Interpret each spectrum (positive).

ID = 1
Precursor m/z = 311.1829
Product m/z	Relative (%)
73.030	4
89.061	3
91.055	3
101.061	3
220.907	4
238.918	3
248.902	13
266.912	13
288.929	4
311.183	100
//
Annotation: Low-mass fragments fit 91.055 C7H7+, 89.061 C4H9O2+. Possible markers: 91.055 (benzyl or tropylium), 89.061 (polyethylene glycol unit). Eluted at 8.2 min.

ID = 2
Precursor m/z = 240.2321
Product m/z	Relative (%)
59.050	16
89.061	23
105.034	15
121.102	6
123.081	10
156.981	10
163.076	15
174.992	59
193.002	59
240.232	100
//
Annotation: Unassigned. Eluted at 8.2 min.

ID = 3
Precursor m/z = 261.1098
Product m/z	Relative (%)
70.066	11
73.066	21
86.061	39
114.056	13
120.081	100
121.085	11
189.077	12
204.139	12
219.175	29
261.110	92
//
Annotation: Low-mass fragments fit 120.081 C8H10N+, 114.056 C5H8NO2+, 86.061 C4H8NO+, 73.066 C4H9O+, 70.066 C4H8N+. Possible markers: 120.081 (phenylalanine immonium). Eluted at 8.2 min.

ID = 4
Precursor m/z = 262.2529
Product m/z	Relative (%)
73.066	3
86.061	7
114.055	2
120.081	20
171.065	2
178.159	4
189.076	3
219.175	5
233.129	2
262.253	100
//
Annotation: Low-mass fragments fit 120.081 C8H10N+. Possible markers: 120.081 (phenylalanine immonium). Eluted at 8.3 min.

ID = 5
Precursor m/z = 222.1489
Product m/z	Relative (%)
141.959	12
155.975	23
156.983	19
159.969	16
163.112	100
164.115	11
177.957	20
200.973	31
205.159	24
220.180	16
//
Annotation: Composition C13H20NO2+; not identified further. Some main peaks are unassigned, so the spectrum may be mixed. Eluted at 8.3 min.

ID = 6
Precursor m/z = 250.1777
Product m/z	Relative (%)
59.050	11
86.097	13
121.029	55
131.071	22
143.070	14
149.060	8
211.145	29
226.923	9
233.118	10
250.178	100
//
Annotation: Composition C13H25NNaO2+; not identified further. Another ion of the same compound would help confirm this. Eluted at 8.6 min.

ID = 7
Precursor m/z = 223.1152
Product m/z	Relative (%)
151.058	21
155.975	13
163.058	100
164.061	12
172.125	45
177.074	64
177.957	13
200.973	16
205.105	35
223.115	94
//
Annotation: Best ion formula, uncertain: C13H19OS+. Confidence 0.56. Eluted at 8.7 min.
Peak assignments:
223.115 C13H19OS+ precursor
205.105 C13H17S+ (H2O lost)
177.074 C11H13S+ (C2H6O lost)
172.125 C13H16+•
163.058 C10H11S+ (C3H8O lost)
151.058 C9H11S+ (C4H8O lost)

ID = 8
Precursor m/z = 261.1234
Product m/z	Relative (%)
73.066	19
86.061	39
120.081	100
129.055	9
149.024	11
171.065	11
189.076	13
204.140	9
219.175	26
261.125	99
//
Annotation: [M+H]+ of C14H16N2O3; a weak lead is cyclo(Phe-4-Hyp), O=C1C(Cc2ccccc2)N=C(O)C2CC(O)CN12 or something close to it. Likely class: Carboxylic acids and derivatives. Confidence 0.56. Eluted at 8.7 min.
Candidates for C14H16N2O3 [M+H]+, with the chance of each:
0.17 cyclo(Phe-4-Hyp), O=C1C(Cc2ccccc2)N=C(O)C2CC(O)CN12
0.07 cyclo(-L-Phe-D-6-Hyp), O=C1C(Cc2ccccc2)N=C(O)C2(O)CCCN12
0.76 other
Peak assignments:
261.125 C14H17N2O3+ precursor
149.024 C8H5O3+
129.055 C6H9O3+
120.081 C8H10N+
86.061 C4H8NO+
73.066 C4H9O+

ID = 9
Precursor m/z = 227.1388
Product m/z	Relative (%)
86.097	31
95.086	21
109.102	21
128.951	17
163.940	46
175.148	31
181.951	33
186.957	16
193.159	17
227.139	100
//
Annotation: Best ion formula, uncertain: C11H19N2O3+. This spectrum alone may not be enough to confirm it. Eluted at 8.7 min.

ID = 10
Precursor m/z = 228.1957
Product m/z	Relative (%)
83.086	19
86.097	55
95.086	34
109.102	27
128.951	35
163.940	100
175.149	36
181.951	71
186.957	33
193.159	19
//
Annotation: Composition C13H26NO2+; not identified further. Eluted at 8.8 min.

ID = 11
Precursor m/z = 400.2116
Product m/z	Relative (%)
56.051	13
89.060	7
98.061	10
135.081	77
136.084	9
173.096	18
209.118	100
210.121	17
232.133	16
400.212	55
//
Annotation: Best ion formula, uncertain: C23H30NO5+. Confidence 0.63. Eluted at 9.0 min.
Peak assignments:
400.212 C23H30NO5+ precursor
232.133 C14H18NO2+
209.118 C12H17O3+
173.096 C12H13O+
135.081 C9H11O+
98.061 C5H8NO+
56.051 C3H6N+

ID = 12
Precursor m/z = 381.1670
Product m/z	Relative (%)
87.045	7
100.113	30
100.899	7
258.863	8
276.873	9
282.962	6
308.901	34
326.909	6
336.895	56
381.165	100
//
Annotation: Low-mass fragments fit 100.113 C6H14N+, 87.045 C4H7O2+. Eluted at 9.0 min.

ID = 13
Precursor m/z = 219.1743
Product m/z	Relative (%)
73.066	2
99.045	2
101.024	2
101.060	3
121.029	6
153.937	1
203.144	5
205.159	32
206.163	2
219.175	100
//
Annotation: Best ion formula, uncertain: C15H23O+. Confidence 0.83. Eluted at 9.1 min.
Peak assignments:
219.175 C15H23O+ precursor
205.159 C14H21O+ (CH2 lost)
203.144 C14H19O+ (CH4 lost)
73.066 C4H9O+

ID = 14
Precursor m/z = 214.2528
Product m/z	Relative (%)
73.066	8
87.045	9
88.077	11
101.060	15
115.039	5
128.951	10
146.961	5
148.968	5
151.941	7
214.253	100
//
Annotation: Best ion formula, uncertain: C14H32N+. Eluted at 9.1 min.

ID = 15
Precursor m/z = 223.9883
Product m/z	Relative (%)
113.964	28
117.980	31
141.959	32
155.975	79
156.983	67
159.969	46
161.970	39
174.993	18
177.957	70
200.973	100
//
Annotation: Likely inorganic or metal-containing ion. Confidence 0.80. Eluted at 9.3 min.

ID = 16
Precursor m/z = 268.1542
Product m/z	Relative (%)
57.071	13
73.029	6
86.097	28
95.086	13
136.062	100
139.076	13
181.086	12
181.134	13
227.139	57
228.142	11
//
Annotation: Low-mass fragments fit 136.062 C5H6N5+, 95.086 C7H11+, 86.097 C5H12N+, 73.029 C3H5O2+, 57.071 C4H9+. Possible markers: 136.062 (protonated adenine), 86.097 (leucine or isoleucine immonium). Eluted at 9.4 min.

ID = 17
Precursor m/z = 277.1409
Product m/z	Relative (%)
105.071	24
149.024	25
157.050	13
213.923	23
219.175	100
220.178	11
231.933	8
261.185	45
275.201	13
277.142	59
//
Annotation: Composition C14H22NaO4+; not identified further. Another ion of the same compound would help confirm this. Some main peaks are unassigned, so the spectrum may be mixed. Eluted at 9.4 min.

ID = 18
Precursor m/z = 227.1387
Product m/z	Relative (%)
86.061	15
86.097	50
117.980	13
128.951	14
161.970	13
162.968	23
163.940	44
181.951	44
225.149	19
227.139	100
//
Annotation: C11H19N2O3+; most likely C11H18N2O3 as [M+H]+. No structure assigned. Some main peaks are unassigned, so the spectrum may be mixed. Eluted at 9.6 min.

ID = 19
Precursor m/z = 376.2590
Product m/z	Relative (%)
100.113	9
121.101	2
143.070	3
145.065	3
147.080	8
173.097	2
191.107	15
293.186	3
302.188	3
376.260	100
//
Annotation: Best ion formula, uncertain: C21H34N3O3+. Confidence 0.73. Eluted at 9.7 min.
Peak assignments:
376.260 C21H34N3O3+ precursor
302.188 C17H24N3O2+ (C4H10O lost)
293.186 C16H25N2O3+ (C5H9N lost)
191.107 C12H15O2+
173.097 C12H13O+
147.080 C10H11O+
145.065 C10H9O+
143.070 C7H11O3+
121.101 C9H13+
100.113 C6H14N+

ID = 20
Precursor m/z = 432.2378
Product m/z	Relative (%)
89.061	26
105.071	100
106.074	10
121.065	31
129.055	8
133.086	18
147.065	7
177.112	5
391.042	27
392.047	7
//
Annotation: C24H34NO6+; most likely C24H30O6 as [M+NH4]+. No structure assigned. Confidence 0.72. Eluted at 9.7 min.
Candidates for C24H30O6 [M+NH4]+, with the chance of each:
0.11 Cc1ccc(C2OC3COC(c4ccc(C(C)C)cc4)OC3C(C(O)CO)O2)cc1 (in silico)
0.89 other
Peak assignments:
147.065 C6H11O4+
129.055 C6H9O3+
121.065 C8H9O+
105.071 C8H9+

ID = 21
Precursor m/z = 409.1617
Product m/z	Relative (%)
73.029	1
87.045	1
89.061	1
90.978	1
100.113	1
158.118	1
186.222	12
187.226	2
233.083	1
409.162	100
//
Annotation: Composition C22H26NaO6+; not identified further. Another ion of the same compound would help confirm this. Eluted at 9.7 min.

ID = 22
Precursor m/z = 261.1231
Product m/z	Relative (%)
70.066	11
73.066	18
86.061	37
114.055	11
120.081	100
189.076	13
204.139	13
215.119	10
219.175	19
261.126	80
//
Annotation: [M+H]+ of C14H16N2O3; a weak lead is cyclo(Phe-4-Hyp), O=C1C(Cc2ccccc2)N=C(O)C2CC(O)CN12 or something close to it. Likely class: Carboxylic acids and derivatives. Confidence 0.56. Eluted at 9.7 min.
Candidates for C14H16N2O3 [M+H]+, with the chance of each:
0.17 cyclo(Phe-4-Hyp), O=C1C(Cc2ccccc2)N=C(O)C2CC(O)CN12
0.07 cyclo(-L-Phe-D-6-Hyp), O=C1C(Cc2ccccc2)N=C(O)C2(O)CCCN12
0.76 other
Peak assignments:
261.126 C14H17N2O3+ precursor
215.119 C13H15N2O+ (CH2O2 lost)
120.081 C8H10N+
114.055 C5H8NO2+
86.061 C4H8NO+
73.066 C4H9O+
70.066 C4H8N+

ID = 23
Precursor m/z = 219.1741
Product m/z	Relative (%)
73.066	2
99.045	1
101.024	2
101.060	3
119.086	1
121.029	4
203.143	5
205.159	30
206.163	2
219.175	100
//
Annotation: Best ion formula, uncertain: C15H23O+. Confidence 0.83. Eluted at 9.8 min.
Peak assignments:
219.175 C15H23O+ precursor
205.159 C14H21O+ (CH2 lost)
203.143 C14H19O+ (CH4 lost)
119.086 C9H11+
73.066 C4H9O+

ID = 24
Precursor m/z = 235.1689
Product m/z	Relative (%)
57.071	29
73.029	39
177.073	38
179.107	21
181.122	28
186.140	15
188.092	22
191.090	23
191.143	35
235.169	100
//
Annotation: C15H23O2+; most likely C15H22O2 as [M+H]+. No structure assigned. Confidence 0.71. Eluted at 10.0 min.
Candidates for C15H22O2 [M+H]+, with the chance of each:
0.13 3,5-Ditert-butyl-4-hydroxybenzaldehyde, CC(C)(C)c1cc(C=O)cc(C(C)(C)C)c1O
0.12 3,5-Di-tert-butylsalicylaldehyde, CC(C)(C)c1cc(C=O)c(O)c(C(C)(C)C)c1
0.75 other
Peak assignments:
235.169 C15H23O2+ precursor
191.143 C13H19O+ (C2H4O lost)
186.140 C14H18+•
181.122 C11H17O2+ (C4H6 lost)
179.107 C11H15O2+ (C4H8 lost)
73.029 C3H5O2+
57.071 C4H9+

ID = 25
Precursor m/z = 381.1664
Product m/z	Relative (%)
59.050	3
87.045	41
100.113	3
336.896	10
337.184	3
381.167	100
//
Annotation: Best ion formula, uncertain: C21H26NaO5+. Confidence 0.64. Eluted at 10.0 min.
Candidates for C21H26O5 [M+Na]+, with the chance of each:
0.10 Monascin, CC=CC1=CC2=C(CO1)C(=O)C1(C)OC(=O)C(C(=O)CCCCC)C1C2
0.90 other
Peak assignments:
381.167 C21H26NaO5+ precursor
87.045 C4H7O2+
59.050 C3H7O+

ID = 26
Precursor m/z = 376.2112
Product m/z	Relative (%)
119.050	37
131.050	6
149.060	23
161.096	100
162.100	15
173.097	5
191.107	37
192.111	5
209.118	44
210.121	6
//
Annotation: [M+NH4]+ of C21H26O5; best candidate, uncertain: Bisphenol A (2,3-dihydroxypropyl) glycidyl ether, CC(C)(c1ccc(OCC(O)CO)cc1)c1ccc(OCC2CO2)cc1. Likely class: Benzene and substituted derivatives. Confidence 0.63. Eluted at 10.0 min.
Candidates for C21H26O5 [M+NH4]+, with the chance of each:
0.63 Bisphenol A (2,3-dihydroxypropyl) glycidyl ether, CC(C)(c1ccc(OCC(O)CO)cc1)c1ccc(OCC2CO2)cc1
0.37 other
Peak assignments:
209.118 C12H17O3+
191.107 C12H15O2+
173.097 C12H13O+
161.096 C11H13O+
149.060 C9H9O2+
131.050 C9H7O+
119.050 C8H7O+

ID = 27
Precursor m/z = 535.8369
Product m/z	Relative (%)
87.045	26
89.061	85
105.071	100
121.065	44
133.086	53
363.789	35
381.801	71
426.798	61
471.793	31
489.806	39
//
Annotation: Low-mass fragments fit 121.065 C8H9O+, 105.071 C8H9+, 89.061 C4H9O2+, 87.045 C4H7O2+. Possible markers: 89.061 (polyethylene glycol unit). Eluted at 10.1 min.

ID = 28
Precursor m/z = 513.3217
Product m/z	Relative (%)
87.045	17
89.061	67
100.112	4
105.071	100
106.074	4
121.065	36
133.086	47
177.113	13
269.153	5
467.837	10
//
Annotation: Low-mass fragments fit 121.065 C8H9O+, 105.071 C8H9+, 89.061 C4H9O2+, 87.045 C4H7O2+. Possible markers: 89.061 (polyethylene glycol unit). Eluted at 10.2 min.

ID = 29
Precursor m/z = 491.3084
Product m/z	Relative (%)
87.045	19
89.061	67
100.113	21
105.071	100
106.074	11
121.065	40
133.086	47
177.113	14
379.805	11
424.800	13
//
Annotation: Low-mass fragments fit 133.086 C6H13O3+, 121.065 C8H9O+, 105.071 C8H9+, 100.113 C6H14N+, 89.061 C4H9O2+, 87.045 C4H7O2+. Possible markers: 133.086 (polyethylene glycol unit), 89.061 (polyethylene glycol unit). Eluted at 10.2 min.

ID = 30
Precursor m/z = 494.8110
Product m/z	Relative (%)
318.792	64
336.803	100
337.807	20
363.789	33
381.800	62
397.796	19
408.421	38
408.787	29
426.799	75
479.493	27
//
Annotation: Likely inorganic or metal-containing ion. Confidence 0.80. Eluted at 10.3 min.

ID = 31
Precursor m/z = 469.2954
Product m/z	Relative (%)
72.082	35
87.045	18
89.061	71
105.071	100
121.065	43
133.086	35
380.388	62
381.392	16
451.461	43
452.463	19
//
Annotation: Low-mass fragments fit 133.086 C6H13O3+, 121.065 C8H9O+, 105.071 C8H9+, 89.061 C4H9O2+, 87.045 C4H7O2+, 72.082 C4H10N+. Possible markers: 133.086 (polyethylene glycol unit), 89.061 (polyethylene glycol unit). Eluted at 10.3 min.

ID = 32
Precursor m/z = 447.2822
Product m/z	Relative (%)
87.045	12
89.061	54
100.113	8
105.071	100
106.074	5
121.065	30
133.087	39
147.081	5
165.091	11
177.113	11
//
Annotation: Low-mass fragments fit 133.087 C6H13O3+, 121.065 C8H9O+, 105.071 C8H9+, 100.113 C6H14N+, 89.061 C4H9O2+, 87.045 C4H7O2+. Possible markers: 133.087 (polyethylene glycol unit), 89.061 (polyethylene glycol unit). Eluted at 10.4 min.

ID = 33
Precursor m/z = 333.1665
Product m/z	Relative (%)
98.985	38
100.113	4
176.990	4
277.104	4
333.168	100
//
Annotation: C17H26NaO5+; most likely C17H26O5 as [M+Na]+. No structure assigned. Another ion of the same compound would help confirm this. Confidence 0.78. Eluted at 10.5 min.
Peak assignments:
333.168 C17H26NaO5+ precursor
277.104 C13H18NaO5+ (C4H8 lost)

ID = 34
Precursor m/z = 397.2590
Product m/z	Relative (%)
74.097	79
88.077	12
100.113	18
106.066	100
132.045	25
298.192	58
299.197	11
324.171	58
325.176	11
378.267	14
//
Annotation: [M+H]+ of C23H32N4O2; best candidate, uncertain: CCCCNC(=O)Nc1ccc(Cc2ccc(NC(=O)NCCCC)cc2)cc1. Likely class: Benzene and substituted derivatives. Confidence 0.50. Eluted at 10.5 min.
Candidates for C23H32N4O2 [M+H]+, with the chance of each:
0.50 CCCCNC(=O)Nc1ccc(Cc2ccc(NC(=O)NCCCC)cc2)cc1
0.13 CC(C)CNC(=O)Nc1ccc(Cc2ccc(NC(=O)NCC(C)C)cc2)cc1
0.37 other
Peak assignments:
324.171 C19H22N3O2+ (C4H11N lost)
298.192 C18H24N3O+ (C5H9NO lost)
132.045 C8H6NO+
106.066 C7H8N+
100.113 C6H14N+
88.077 C4H10NO+
74.097 C4H12N+

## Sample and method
Mass spectrometer: Q Exactive
Run type: blank
Project: Fusarium
